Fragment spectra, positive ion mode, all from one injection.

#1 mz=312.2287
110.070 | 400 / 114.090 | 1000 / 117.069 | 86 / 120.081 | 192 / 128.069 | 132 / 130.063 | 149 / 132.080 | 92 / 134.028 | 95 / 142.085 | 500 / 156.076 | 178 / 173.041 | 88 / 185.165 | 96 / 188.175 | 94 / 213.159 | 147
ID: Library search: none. Formula: undetermined. Observed at 295 s.

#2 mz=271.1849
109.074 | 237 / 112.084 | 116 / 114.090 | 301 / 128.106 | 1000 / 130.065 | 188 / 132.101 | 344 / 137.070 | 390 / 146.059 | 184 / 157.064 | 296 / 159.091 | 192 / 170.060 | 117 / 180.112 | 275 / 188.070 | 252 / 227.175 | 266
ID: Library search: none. Formula: undetermined. Observed at 296 s.

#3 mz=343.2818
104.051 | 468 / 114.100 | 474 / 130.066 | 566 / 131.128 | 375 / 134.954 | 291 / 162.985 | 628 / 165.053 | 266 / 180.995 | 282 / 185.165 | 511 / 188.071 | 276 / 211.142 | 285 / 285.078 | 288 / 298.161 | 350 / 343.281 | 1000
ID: Ion formula probably C16H35N6O2+. A better scan would help confirm this. Observed at 299 s.
Assigned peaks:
  343.281: C16H35N6O2+ (precursor)
  188.071: C11H10NO2+ (C5H25N5 lost)
  185.165: C10H21N2O+ (C6H14N4O lost)
  131.128: C5H15N4+
  130.066: C9H8N+
  114.100: C5H12N3+

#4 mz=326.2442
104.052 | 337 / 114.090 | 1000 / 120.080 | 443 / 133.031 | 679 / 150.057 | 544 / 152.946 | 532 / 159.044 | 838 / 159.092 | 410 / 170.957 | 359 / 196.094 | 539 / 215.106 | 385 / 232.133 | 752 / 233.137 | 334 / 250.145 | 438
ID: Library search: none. Formula: undetermined. Observed at 299 s.

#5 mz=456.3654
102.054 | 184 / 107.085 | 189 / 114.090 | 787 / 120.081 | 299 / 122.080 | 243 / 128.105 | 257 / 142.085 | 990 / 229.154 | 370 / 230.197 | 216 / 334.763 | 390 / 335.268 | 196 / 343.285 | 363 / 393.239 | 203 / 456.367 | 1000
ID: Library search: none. Formula: undetermined. Low-mass fragments fit 122.080 C4H12NO3+, 102.054 C4H8NO2+. Observed at 300 s.

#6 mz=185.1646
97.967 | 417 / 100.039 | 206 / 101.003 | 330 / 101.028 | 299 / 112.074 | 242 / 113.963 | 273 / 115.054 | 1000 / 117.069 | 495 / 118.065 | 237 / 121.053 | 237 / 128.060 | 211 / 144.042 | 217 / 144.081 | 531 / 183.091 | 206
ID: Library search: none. Formula: undetermined. Observed at 302 s.

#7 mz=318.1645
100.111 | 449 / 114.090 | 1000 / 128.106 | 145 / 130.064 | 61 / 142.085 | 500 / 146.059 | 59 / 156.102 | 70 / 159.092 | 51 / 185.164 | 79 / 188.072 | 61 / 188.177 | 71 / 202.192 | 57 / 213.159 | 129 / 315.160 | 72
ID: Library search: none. Ranked ion formulas (unconfirmed): C13H24N3O6+, score 0.18. Low-mass fragments fit 100.111 C6H14N+. Observed at 306 s.

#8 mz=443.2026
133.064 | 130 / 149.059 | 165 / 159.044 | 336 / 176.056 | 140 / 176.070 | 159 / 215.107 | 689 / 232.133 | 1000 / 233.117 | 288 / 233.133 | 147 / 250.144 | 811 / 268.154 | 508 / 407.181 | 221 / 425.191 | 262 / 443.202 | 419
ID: Likely Amicoumacin B, CC(C)CC(NC(=O)C(O)C(O)C(N)CC(=O)O)C(O)Cc1cccc(O)c1C(=O)O (C20H30N2O9, [M+H]+). Observed at 309 s.
Assigned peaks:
  443.202: C20H31N2O9+ (precursor)
  425.191: C20H29N2O8+ (H2O lost)
  407.181: C20H27N2O7+ (2 H2O lost)
  268.154: C14H22NO4+ (*NC(CC(C)C)C(O)Cc1cccc(O)c1C(=O)O)
  250.144: C14H20NO3+ (C6H11NO6 lost)
  233.133: C18H17+
  233.117: C14H17O3+
  232.133: C14H18NO2+
  215.107: C14H15O2+
  176.070: C10H10NO2+
  159.044: C10H7O2+
  149.059: C9H9O2+
  133.064: C9H9O+
Structure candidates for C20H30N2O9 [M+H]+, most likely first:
  Amicoumacin B, CC(C)CC(NC(=O)C(O)C(O)C(N)CC(=O)O)C(O)Cc1cccc(O)c1C(=O)O: 74%
  none of these: 26%

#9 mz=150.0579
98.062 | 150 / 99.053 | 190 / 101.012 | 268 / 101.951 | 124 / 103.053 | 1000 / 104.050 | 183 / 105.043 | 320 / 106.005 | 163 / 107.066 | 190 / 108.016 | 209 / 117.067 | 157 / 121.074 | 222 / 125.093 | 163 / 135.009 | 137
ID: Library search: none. Formula: undetermined. Observed at 310 s.

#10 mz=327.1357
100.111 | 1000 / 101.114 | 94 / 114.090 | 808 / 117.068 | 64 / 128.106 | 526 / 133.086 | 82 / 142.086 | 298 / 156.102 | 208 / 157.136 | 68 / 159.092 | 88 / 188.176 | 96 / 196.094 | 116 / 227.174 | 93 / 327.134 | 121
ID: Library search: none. Ranked ion formulas (unconfirmed): C15H23N2O4S+, score 0.21. Low-mass fragments fit 100.111 C6H14N+. Observed at 311 s.

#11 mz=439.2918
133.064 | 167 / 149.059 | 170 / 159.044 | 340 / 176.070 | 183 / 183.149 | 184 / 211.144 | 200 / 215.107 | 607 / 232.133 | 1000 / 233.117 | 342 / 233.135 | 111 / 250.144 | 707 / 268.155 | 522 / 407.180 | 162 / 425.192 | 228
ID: Ion formula probably C22H39N4O5+. Observed at 312 s.
Assigned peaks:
  268.155: C14H22NO4+ (C8H17N3O lost)
  250.144: C14H20NO3+ (C8H19N3O2 lost)
  233.117: C14H17O3+
  232.133: C14H18NO2+
  215.107: C14H15O2+
  211.144: C11H19N2O2+
  183.149: C10H19N2O+
  176.070: C10H10NO2+
  159.044: C10H7O2+
  149.059: C9H9O2+
  133.064: C9H9O+

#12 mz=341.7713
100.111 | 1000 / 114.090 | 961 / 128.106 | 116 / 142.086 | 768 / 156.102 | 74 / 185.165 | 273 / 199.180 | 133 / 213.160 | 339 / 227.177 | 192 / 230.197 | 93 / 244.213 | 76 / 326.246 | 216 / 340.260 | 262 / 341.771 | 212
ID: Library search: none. Formula: undetermined. Low-mass fragments fit 100.111 C6H14N+. Observed at 314 s.

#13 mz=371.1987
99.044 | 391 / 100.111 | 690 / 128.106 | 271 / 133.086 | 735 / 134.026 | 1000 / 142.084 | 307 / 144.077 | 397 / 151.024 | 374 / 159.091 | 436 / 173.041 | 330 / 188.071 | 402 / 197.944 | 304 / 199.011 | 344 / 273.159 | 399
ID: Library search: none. Ranked ion formulas (unconfirmed): C18H31N2O4S+, score 0.08. Low-mass fragments fit 100.111 C6H14N+. Observed at 317 s.

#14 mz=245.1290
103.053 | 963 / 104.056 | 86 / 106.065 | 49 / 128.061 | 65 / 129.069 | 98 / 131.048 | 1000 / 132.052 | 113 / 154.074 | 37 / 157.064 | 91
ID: Ion formula probably C14H17N2O2+. A better scan would help confirm this. Observed at 320 s.
Assigned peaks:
  157.064: C11H9O+ (C3H8N2O lost)
  131.048: C9H7O+ (C5H10N2O lost)
  129.069: C10H9+ (C4H8N2O2 lost)
  106.065: C7H8N+ (C7H9NO2 lost)
  103.053: C8H7+ (C6H10N2O2 lost)

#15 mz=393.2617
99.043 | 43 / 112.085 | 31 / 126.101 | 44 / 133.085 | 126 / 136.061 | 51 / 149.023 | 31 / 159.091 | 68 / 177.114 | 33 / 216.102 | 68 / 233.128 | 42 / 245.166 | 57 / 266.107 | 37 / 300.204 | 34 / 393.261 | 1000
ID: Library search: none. Formula: undetermined. Observed at 320 s.

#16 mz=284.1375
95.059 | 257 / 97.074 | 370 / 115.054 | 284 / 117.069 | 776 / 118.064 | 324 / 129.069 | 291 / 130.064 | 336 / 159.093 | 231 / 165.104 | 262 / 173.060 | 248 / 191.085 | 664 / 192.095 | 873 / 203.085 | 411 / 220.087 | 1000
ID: Ion formula probably C16H18N3O2+. Observed at 324 s.
Assigned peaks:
  191.085: C15H11+ (CH7N3O2 lost)
  173.060: C11H9O2+ (C5H9N3 lost)
  130.064: C9H8N+ (C7H10N2O2 lost)
  129.069: C10H9+ (C6H9N3O2 lost)
  118.064: C8H8N+ (C8H10N2O2 lost)
  117.069: C9H9+ (C7H9N3O2 lost)
  115.054: C9H7+ (C7H11N3O2 lost)
  97.074: C5H9N2+ (C11H9NO2 lost)
  95.059: C5H7N2+ (C11H11NO2 lost)

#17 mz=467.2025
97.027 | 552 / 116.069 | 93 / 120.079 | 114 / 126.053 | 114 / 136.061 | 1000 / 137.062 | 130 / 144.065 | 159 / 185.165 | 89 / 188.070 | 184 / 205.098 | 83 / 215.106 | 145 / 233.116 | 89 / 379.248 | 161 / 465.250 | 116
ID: Ion formula probably C22H31N2O9+. This ion alone may not settle the call. Observed at 329 s.
Assigned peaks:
  233.116: C14H17O3+
  215.106: C14H15O2+
  188.070: C11H10NO2+
  185.165: C10H21N2O+
  144.065: C6H10NO3+
  136.061: C4H10NO4+
  126.053: C6H8NO2+
  120.079: C8H10N+
  116.069: C5H10NO2+
  97.027: C5H5O2+

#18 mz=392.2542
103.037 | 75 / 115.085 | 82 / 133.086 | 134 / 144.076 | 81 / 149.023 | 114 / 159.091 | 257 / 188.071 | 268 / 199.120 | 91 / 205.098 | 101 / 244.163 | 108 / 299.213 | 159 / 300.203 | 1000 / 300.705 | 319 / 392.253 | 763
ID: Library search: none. Formula: undetermined. Low-mass fragments fit 115.085 C5H11N2O+, 103.037 C4H7O3+. Observed at 334 s.

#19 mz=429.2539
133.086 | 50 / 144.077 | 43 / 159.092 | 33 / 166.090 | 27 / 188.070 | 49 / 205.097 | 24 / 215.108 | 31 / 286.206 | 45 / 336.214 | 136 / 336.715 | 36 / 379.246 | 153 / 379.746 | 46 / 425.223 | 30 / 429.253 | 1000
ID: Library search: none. Formula: undetermined. Observed at 336 s.

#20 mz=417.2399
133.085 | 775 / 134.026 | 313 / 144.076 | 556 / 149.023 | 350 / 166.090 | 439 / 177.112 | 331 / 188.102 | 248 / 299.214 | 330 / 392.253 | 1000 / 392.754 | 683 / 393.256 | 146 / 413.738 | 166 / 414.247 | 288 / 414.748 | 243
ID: Likely formula C23H32N2O5 ([M+H]+, ion C23H33N2O5+). Some main peaks are unassigned, so the spectrum may be mixed. Observed at 337 s.

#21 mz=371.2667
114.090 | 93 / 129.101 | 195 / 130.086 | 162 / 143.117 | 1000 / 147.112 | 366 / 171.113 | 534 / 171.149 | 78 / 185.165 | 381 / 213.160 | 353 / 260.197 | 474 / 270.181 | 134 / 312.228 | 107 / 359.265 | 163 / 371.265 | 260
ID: Ion formula probably C23H35N2O2+. A better scan would help confirm this. Observed at 348 s.
Assigned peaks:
  371.265: C23H35N2O2+ (precursor)
  312.228: C21H30NO+ (C2H5NO lost)
  270.181: C18H24NO+ (C5H11NO lost)
  260.197: C17H26NO+ (C6H9NO lost)
  213.160: C11H21N2O2+ (C12H14 lost)
  185.165: C10H21N2O+ (C13H14O lost)
  171.149: C9H19N2O+
  171.113: C8H15N2O2+
  147.112: C6H15N2O2+
  143.117: C7H15N2O+
  130.086: C6H12NO2+
  129.101: C6H13N2O+
  114.090: C6H12NO+

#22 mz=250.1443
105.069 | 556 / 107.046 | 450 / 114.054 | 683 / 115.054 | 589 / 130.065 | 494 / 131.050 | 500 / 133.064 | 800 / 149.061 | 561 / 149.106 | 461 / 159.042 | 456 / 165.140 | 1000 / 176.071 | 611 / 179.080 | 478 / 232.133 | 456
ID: Ion formula probably C14H20NO3+. A better scan would help confirm this. Observed at 349 s.
Assigned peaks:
  232.133: C14H18NO2+ (H2O lost)
  176.071: C10H10NO2+ (C4H10O lost)
  133.064: C9H9O+ (C5H11NO2 lost)
  131.050: C9H7O+ (C5H13NO2 lost)
  130.065: C9H8N+ (C5H12O3 lost)
  115.054: C9H7+ (C5H13NO3 lost)
  114.054: C5H8NO2+ (C9H12O lost)
  105.069: C8H9+ (C6H11NO3 lost)

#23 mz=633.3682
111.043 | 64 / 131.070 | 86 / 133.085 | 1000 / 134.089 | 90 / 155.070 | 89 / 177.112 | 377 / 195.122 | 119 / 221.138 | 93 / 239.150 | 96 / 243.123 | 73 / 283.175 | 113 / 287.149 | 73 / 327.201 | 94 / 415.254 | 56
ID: Ion formula probably C28H57O15+. A better scan would help confirm this. Observed at 352 s.
Assigned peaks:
  415.254: C18H39O10+
  327.201: C14H31O8+
  287.149: C14H23O6+
  283.175: C12H27O7+
  243.123: C12H19O5+
  239.150: C10H23O6+
  221.138: C10H21O5+
  195.122: C8H19O5+
  177.112: C8H17O4+
  155.070: C8H11O3+
  133.085: C6H13O3+
  131.070: C6H11O3+
  111.043: C6H7O2+
Structure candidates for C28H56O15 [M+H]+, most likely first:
  COC(=O)CCOCCOCCOCCOCCOCCOCCOCCOCCOCCOCCOCCOCCO: 27%
  CC(=O)OCCOCCOCCOCCOCCOCCOCCOCCOCCOCCOCCOCCOCCO: 7%
  none of these: 66%

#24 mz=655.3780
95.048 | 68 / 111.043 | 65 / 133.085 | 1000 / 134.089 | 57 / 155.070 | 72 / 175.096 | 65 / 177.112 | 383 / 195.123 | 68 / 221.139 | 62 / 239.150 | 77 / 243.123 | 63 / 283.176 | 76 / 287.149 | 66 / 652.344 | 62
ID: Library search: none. Ranked ion formulas (unconfirmed): C38H55O9+, score 0.34. Observed at 353 s.

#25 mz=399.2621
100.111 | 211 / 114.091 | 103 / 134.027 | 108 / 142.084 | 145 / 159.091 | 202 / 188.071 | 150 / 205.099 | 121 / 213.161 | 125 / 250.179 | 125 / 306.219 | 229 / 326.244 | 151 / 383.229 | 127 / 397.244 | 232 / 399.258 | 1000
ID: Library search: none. Ranked ion formulas (unconfirmed): C24H35N2O3+, score 0.14. Low-mass fragments fit 100.111 C6H14N+. Observed at 355 s.

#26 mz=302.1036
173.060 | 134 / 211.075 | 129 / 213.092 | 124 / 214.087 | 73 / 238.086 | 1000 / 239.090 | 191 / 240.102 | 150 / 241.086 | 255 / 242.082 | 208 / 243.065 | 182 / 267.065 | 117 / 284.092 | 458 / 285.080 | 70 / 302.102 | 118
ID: Likely metal adduct ion. Observed at 356 s.

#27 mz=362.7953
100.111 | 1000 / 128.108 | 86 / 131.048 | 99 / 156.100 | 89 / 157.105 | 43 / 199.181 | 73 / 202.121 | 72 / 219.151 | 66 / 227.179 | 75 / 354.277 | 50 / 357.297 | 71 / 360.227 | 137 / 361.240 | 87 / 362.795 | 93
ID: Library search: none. Formula: undetermined. Low-mass fragments fit 128.108 C7H14NO+, 100.111 C6H14N+. Observed at 357 s.

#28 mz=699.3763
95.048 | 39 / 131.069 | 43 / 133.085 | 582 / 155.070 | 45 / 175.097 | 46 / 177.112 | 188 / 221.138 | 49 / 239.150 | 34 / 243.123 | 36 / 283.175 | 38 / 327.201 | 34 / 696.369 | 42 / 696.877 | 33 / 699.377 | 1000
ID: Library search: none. Ranked ion formulas (unconfirmed): C32H59O16+, score 0.43. Observed at 358 s.

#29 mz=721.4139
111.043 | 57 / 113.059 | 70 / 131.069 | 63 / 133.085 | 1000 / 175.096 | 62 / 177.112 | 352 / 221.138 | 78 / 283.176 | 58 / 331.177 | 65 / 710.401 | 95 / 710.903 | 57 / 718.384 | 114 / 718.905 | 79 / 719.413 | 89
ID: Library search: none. Ranked ion formulas (unconfirmed): C39H61O12+, score 0.10. Observed at 361 s.

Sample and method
Organism: Photorhabdus or Xenorhabdus
Mass spectrometer: impact
Preparation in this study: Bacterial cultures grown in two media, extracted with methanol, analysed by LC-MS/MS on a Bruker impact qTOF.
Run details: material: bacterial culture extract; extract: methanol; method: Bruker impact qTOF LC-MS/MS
Data set: PhotoXeno Thai screen
Repository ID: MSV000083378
